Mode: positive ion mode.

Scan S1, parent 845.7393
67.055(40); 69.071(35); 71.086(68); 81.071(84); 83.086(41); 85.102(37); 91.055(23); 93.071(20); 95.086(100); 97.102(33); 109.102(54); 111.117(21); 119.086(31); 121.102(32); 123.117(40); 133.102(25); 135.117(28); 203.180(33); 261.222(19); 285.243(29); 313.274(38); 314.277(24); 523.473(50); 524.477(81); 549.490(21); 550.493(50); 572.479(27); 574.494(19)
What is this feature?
Tentative composition C53H98NO6+. Elutes at 19.2 min. Collision energy 27.5.

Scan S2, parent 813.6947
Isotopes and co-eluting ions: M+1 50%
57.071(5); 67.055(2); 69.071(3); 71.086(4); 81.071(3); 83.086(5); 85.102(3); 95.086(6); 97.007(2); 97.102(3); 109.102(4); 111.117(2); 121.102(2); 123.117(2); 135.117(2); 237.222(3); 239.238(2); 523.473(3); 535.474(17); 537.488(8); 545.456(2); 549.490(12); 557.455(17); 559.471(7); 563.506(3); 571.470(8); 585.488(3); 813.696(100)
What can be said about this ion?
Tentative composition C50H94NaO6+. Elutes at 20.0 min. Collision energy 27.5.
Peaks: 813.696 C50H94NaO6+ precursor; 585.488 C36H66NaO4+; 571.470 C35H64NaO4+; 563.506 C36H67O4+; 559.471 C34H64NaO4+; 557.455 C34H62NaO4+; 549.490 C35H65O4+; 545.456 C33H62NaO4+; 239.238 C16H31O+; 237.222 C16H29O+; 135.117 C10H15+; 123.117 C9H15+; 121.102 C9H13+; 111.117 C8H15+; 109.102 C8H13+; 97.102 C7H13+; 95.086 C7H11+; 85.102 C6H13+; 83.086 C6H11+; 81.071 C6H9+; 71.086 C5H11+; 69.071 C5H9+; 67.055 C5H7+; 57.071 C4H9+

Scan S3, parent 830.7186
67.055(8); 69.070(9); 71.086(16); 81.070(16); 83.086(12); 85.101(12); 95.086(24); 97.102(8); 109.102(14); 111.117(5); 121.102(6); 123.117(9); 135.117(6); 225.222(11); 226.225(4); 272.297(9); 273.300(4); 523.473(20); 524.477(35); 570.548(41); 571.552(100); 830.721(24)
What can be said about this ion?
Low-mass fragments fit 135.117 C10H15+, 123.117 C9H15+, 121.102 C9H13+, 111.117 C8H15+, 109.102 C8H13+, 97.102 C7H13+, 95.086 C7H11+, 85.101 C6H13+, 83.086 C6H11+, 81.070 C6H9+, 71.086 C5H11+, 69.070 C5H9+, 67.055 C5H7+. The spectrum may be mixed. Elutes at 20.5 min. Collision energy 27.5.

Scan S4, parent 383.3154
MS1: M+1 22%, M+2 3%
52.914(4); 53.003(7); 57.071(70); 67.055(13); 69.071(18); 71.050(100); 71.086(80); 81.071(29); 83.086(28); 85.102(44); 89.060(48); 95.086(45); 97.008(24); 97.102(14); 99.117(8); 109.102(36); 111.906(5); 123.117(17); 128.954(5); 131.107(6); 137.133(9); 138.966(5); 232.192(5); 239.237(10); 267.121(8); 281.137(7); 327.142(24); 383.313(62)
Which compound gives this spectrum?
Likely formula C23H44O5 ([M+H-H2O]+, ion C23H43O4+). Likely class: Glycerolipids. Elutes at 15.5 min. Collision energy 27.5.
Peaks: 383.313 C23H43O4+ precursor; 239.237 C16H31O+ loss of C7H12O3; 137.133 C10H17+; 131.107 C7H15O2+; 123.117 C9H15+; 109.102 C8H13+; 99.117 C7H15+; 97.102 C7H13+; 95.086 C7H11+; 85.102 C6H13+; 83.086 C6H11+; 81.071 C6H9+; 71.086 C5H11+; 71.050 C4H7O+; 69.071 C5H9+; 67.055 C5H7+; 57.071 C4H9+; 53.003 C3HO+

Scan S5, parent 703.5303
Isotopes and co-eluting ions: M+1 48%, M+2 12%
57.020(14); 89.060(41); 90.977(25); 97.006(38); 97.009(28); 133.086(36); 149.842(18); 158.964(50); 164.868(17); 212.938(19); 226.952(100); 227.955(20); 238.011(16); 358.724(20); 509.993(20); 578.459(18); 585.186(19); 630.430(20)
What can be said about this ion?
Tentative composition C41H76KO6+. This ion alone may not settle the call. Some main peaks are unassigned, so the spectrum may be mixed. Elutes at 15.8 min. Collision energy 27.5.

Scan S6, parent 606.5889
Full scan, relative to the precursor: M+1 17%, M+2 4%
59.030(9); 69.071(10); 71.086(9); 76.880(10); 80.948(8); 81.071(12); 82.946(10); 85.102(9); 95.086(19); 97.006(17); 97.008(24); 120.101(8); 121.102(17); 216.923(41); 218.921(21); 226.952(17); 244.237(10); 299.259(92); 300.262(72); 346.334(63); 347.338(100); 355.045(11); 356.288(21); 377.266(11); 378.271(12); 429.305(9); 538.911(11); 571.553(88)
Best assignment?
Precursor loses H2O + NH3 to 571.553. Low-mass fragments fit 121.102 C9H13+, 95.086 C7H11+, 85.102 C6H13+, 81.071 C6H9+, 71.086 C5H11+, 69.071 C5H9+. Elutes at 12.6 min. Collision energy 27.5.

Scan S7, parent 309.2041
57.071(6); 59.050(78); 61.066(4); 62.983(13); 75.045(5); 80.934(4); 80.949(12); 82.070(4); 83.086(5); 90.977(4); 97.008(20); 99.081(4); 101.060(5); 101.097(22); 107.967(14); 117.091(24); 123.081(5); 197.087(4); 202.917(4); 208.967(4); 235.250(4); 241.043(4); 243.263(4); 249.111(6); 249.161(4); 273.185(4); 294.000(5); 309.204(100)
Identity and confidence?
Likely 2,2,4-Trimethyl-1,3-pentadienol diisobutyrate, CC(C)C(=O)OCC(C)(C)C(OC(=O)C(C)C)C(C)C (C16H30O4, [M+Na]+). Likely class: Carboxylic acids and derivatives. This ion alone may not settle the call. The spectrum may be mixed. Elutes at 30.5 min. Collision energy 27.5.
Peaks: 309.204 C16H30NaO4+ precursor; 123.081 C8H11O+ loss of C8H19NaO3; 117.091 C6H13O2+ loss of C10H17NaO2; 101.097 C6H13O+; 101.060 C5H9O2+ (*COC(=O)C(C)C); 99.081 C6H11O+; 83.086 C6H11+; 75.045 C3H7O2+; 61.066 C3H9O+; 59.050 C3H7O+; 57.071 C4H9+

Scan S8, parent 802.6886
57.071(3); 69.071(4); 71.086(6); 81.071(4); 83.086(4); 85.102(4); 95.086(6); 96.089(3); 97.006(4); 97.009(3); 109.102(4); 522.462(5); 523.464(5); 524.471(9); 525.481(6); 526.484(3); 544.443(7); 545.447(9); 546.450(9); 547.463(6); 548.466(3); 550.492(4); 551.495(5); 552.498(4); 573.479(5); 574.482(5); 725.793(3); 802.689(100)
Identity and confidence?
Low-mass fragments fit 109.102 C8H13+, 95.086 C7H11+, 85.102 C6H13+, 83.086 C6H11+, 81.071 C6H9+, 71.086 C5H11+, 69.071 C5H9+. Elutes at 19.4 min. Collision energy 27.5.

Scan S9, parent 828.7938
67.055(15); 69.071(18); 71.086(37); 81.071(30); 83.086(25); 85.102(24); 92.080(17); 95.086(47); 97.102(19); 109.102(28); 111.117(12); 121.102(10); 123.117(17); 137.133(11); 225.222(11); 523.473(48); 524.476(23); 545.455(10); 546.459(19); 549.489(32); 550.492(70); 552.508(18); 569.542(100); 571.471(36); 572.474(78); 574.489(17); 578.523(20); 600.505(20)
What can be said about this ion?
Low-mass fragments fit 137.133 C10H17+, 123.117 C9H15+, 121.102 C9H13+, 111.117 C8H15+, 109.102 C8H13+, 97.102 C7H13+, 95.086 C7H11+, 85.102 C6H13+, 83.086 C6H11+, 81.071 C6H9+, 71.086 C5H11+, 69.071 C5H9+, 67.055 C5H7+. The spectrum may be mixed. Elutes at 20.4 min. Collision energy 27.5.

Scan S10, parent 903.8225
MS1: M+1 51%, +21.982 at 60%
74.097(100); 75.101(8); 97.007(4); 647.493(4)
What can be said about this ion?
Tentative composition C57H108NO6+. The selected precursor is its M+1 isotope peak. Elutes at 19.1 min. Collision energy 27.5.

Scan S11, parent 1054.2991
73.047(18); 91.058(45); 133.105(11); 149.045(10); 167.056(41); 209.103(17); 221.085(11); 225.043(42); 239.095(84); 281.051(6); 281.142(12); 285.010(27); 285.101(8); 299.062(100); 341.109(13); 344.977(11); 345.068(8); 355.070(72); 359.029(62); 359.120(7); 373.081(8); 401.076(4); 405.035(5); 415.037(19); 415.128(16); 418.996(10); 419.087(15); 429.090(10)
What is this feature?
Likely siloxane background ion. Elutes at 16.9 min. Collision energy 27.5.

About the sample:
Species: Homo sapiens
Instrument: Thermo Q Exactive Orbitrap
Time: day 19
Method: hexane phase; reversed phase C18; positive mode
Material: Adipocyte spheroids
Treatment: adipogenic differentiation cocktail
Extract: hexane phase
Strain: TERT-hWA
Data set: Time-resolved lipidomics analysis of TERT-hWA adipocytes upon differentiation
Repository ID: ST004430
